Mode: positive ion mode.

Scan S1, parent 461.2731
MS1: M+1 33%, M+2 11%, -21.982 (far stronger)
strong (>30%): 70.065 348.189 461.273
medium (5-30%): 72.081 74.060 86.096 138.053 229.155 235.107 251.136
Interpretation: Ion C22H38N4NaO5+, likely [M+Na]+ of C22H38N4O5; structure open. Retention 1.1 min. Energy setting: 50.
Candidates for C22H38N4O5 [M+Na]+, with the chance of each: CC(C)CC(N)C(=O)N1CCCC1C(=O)N1CCCC1C(=O)NC(CC(C)C)C(=O)O: 0.05; CCC(C)C(N)C(=O)N1CCCC1C(=O)N1CCCC1C(=O)NC(C(=O)O)C(C)CC (in silico): 0.04; CCC(C)C(N)C(=O)N1CCCC1C(=O)N1CCCC1C(=O)NC(CC(C)C)C(=O)O (in silico): 0.04; not listed: 0.87
Peak formulas, by exact mass: 70.065 C4H8N+; 72.081 C4H10N+; 74.060 C3H8NO+; 86.096 C5H12N+; 138.053 C5H9NNaO2+; 235.107 C12H15N2O3+; 251.136 C11H20N2NaO3+; 348.189 C16H27N3NaO4+ loss of C6H11NO; 461.273 precursor

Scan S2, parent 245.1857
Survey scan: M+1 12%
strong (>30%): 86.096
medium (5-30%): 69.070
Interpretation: Tentatively H-Leu-Ile-OH, CCC(C)C(NC(=O)C(N)CC(C)C)C(=O)O or a related isomer (C12H24N2O3, [M+H]+). Likely class: Carboxylic acids and derivatives. Retention 1.1 min. Energy setting: 50.
Peak formulas, by exact mass: 69.070 C5H9+ loss of C7H16N2O3; 86.096 C5H12N+ loss of C7H13NO3

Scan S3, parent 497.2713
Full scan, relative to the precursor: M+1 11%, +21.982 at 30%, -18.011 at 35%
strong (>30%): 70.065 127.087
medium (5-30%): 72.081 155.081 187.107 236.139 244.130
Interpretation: Tentatively CC(NC(=O)C1CCCN1C(=O)CNC(=O)C(NC(=O)C1CCCN1C(=O)CN)C(C)C)C(=O)O or a related isomer (C22H36N6O7, [M+H]+). Likely class: Polypeptides. Retention 1.1 min. Energy setting: 50.
Candidates for C22H36N6O7 [M+H]+, with the chance of each: CC(NC(=O)C1CCCN1C(=O)CNC(=O)C(NC(=O)C1CCCN1C(=O)CN)C(C)C)C(=O)O: 0.41; not listed: 0.59
Peak formulas, by exact mass: 70.065 C4H8N+; 72.081 C4H10N+; 127.087 C6H11N2O+; 155.081 C7H11N2O2+; 187.107 C8H15N2O3+; 236.139 C12H18N3O2+; 244.130 C10H18N3O4+

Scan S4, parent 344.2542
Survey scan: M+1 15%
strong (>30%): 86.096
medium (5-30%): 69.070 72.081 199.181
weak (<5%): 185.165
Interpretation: Tentatively Leu-Ile-Val, CCC(C)C(NC(=O)C(N)CC(C)C)C(=O)NC(C(=O)O)C(C)C or a related isomer (C17H33N3O4, [M+H]+). Retention 1.1 min. Energy setting: 50.
Candidates for C17H33N3O4 [M+H]+, with the chance of each: Ile-Ile-Val, CCC(C)C(N)C(=O)NC(C(=O)NC(C(=O)O)C(C)C)C(C)CC: 0.18; Leu-Ile-Val, CCC(C)C(NC(=O)C(N)CC(C)C)C(=O)NC(C(=O)O)C(C)C: 0.07; Ile-Leu-Val, CCC(C)C(N)C(=O)NC(CC(C)C)C(=O)NC(C(=O)O)C(C)C: 0.07; Leu-Leu-Val, CC(C)CC(N)C(=O)NC(CC(C)C)C(=O)NC(C(=O)O)C(C)C: 0.05; not listed: 0.63
Peak formulas, by exact mass: 69.070 C5H9+; 72.081 C4H10N+; 86.096 C5H12N+; 185.165 C10H21N2O+ loss of C7H13NO3; 199.181 C11H23N2O+ loss of C6H11NO3

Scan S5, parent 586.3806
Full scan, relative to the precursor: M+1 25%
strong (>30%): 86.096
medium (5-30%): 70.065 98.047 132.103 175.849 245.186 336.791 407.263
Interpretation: Ion formula probably C28H52N5O8+. Retention 1.1 min. Energy setting: 50.
Peak formulas, by exact mass: 70.065 C4H8N+; 86.096 C5H12N+; 132.103 C6H14NO2+; 245.186 C12H25N2O3+; 407.263 C20H39O8+ loss of C8H13N5

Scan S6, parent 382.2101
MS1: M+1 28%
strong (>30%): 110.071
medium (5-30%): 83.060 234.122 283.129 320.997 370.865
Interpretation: Tentatively Leu-Ile-Val, CCC(C)C(NC(=O)C(N)CC(C)C)C(=O)NC(C(=O)O)C(C)C or a related isomer (C17H33N3O4, [M+K]+). Another ion of the same compound would help confirm this. Retention 1.1 min. Energy setting: 50.
Peak formulas, by exact mass: 83.060 C4H7N2+; 110.071 C5H8N3+

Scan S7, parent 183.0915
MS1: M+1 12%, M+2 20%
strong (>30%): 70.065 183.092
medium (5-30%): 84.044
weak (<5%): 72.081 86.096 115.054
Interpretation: The ion is C12H11N2+. Retention 1.1 min. Energy setting: 50.

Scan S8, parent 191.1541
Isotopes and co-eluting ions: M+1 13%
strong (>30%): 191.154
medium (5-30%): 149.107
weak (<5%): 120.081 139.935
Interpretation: Ion C12H19N2+, likely [M+H]+ of C12H18N2; structure open. Retention 1.1 min. Energy setting: 50.
Peak formulas, by exact mass: 120.081 C8H10N+ loss of C4H9N; 149.107 C9H13N2+ loss of C3H6; 191.154 precursor

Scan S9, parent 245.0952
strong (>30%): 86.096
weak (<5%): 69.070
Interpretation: Ion C10H17N2O3S+, likely [M+H]+ of C10H16N2O3S; structure open. Likely class: Carboxylic acids and derivatives. The spectrum may be mixed. Retention 1.1 min. Energy setting: 50.
Candidates for C10H16N2O3S [M+H]+, with the chance of each: Cyclo(L-Pro-OMet), C[S+]([O-])CCC1NC(=O)C2CCCN2C1=O: 0.15; not listed: 0.85
Peak formulas, by exact mass: 69.070 C5H9+ loss of C5H8N2O3S; 86.096 C5H12N+ loss of C5H5NO3S

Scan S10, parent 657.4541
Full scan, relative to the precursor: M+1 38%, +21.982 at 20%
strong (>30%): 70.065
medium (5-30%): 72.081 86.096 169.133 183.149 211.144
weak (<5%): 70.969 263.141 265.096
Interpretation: Tentative formulas, best first: C32H61N6O8+ 0.59. Top candidate: [M+H]+ of C32H60N6O8. Assuming C32H61N6O8+: fragments: 211.144 C11H19N2O2+, 183.149 C10H19N2O+, 169.133 C9H17N2O+, 86.096 C5H12N+, 72.081 C4H10N+, 70.065 C4H8N+. Retention 1.1 min. Energy setting: 50.

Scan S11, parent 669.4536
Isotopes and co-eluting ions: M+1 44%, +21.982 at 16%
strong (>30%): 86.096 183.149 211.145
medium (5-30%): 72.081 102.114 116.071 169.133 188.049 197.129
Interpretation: Ion formula probably C33H61N6O8+. Retention 1.1 min. Energy setting: 50.
Peak formulas, by exact mass: 72.081 C4H10N+; 86.096 C5H12N+; 116.071 C5H10NO2+; 169.133 C9H17N2O+; 183.149 C10H19N2O+; 197.129 C10H17N2O2+; 211.145 C11H19N2O2+

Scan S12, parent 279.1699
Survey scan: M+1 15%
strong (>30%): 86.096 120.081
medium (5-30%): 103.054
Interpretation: Tentatively H-Phe-Leu-OH, CC(C)CC(NC(=O)C(N)Cc1ccccc1)C(=O)O or a related isomer (C15H22N2O3, [M+H]+). Likely class: Carboxylic acids and derivatives. Retention 1.1 min. Energy setting: 50.
Peak formulas, by exact mass: 86.096 C5H12N+ loss of C10H11NO3; 103.054 C8H7+ loss of C7H16N2O3; 120.081 C8H10N+ loss of C7H13NO3

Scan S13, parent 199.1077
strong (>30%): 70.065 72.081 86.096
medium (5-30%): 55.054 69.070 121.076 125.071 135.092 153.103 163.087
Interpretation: Ion C9H15N2O3+, likely [M+H]+ of C9H14N2O3; structure open. The spectrum may be mixed. Retention 1.1 min. Energy setting: 50.
Peak formulas, by exact mass: 55.054 C4H7+ loss of C5H8N2O3; 69.070 C5H9+ loss of C4H6N2O3; 70.065 C4H8N+ loss of C5H7NO3; 72.081 C4H10N+ loss of C5H5NO3; 86.096 C5H12N+ loss of C4H3NO3; 121.076 C7H9N2+ loss of C2H6O3; 125.071 C6H9N2O+ loss of C3H6O2; 135.092 C8H11N2+ loss of CH2O2 + H2O; 153.103 C8H13N2O+ loss of CH2O2; 163.087 C9H11N2O+ loss of 2 H2O

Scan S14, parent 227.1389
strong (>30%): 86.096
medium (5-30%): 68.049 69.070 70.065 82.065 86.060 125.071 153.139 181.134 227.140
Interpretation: Ion C11H19N2O3+, likely [M+H]+ of C11H18N2O3; structure open. Likely class: Carboxylic acids and derivatives. The spectrum may be mixed. Retention 1.1 min. Energy setting: 50.
Candidates for C11H18N2O3 [M+H]+, with the chance of each: CCC(C)C1NC(=O)C2C(O)CCN2C1=O: 0.08; CCC(C)C1NC(=O)C2CCC(O)N2C1=O: 0.05; cyclo(2-Hydroxy-Pro-Leu), CC(C)CC1NC(=O)C2(O)CCCN2C1=O: 0.04; Staphyloamide A, CCC(C)C1NC(=O)C2(O)CCCN2C1=O: 0.04; CC(C)CC1NC(=O)C2C(O)CCN2C1=O: 0.03; not listed: 0.76
Peak formulas, by exact mass: 68.049 C4H6N+ loss of C7H13NO3; 69.070 C5H9+ loss of C6H10N2O3; 70.065 C4H8N+ loss of C7H11NO3; 82.065 C5H8N+ loss of C6H11NO3; 86.060 C4H8NO+ loss of C7H11NO2; 86.096 C5H12N+ loss of C6H7NO3; 125.071 C6H9N2O+ loss of C5H10O2; 153.139 C9H17N2+ loss of C2H2O3; 181.134 C10H17N2O+ loss of CH2O2; 227.140 precursor

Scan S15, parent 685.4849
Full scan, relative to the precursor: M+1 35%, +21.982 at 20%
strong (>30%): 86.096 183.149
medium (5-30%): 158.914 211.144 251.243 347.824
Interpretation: By mass alone: 86.096 C5H12N+. Tentative formulas, best first: C33H69N2O12+ 0.13. Retention 1.1 min. Energy setting: 50.

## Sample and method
Source: Escherichia coli
MS platform: Thermo Orbitrap Exploris 240
This injection: treatment: untreated growth control; material: culture supernatant; strain: clinical isolate; time: 2 h; sample source: E coli bacteria medium supernatant; timepoint: 2h
Dataset: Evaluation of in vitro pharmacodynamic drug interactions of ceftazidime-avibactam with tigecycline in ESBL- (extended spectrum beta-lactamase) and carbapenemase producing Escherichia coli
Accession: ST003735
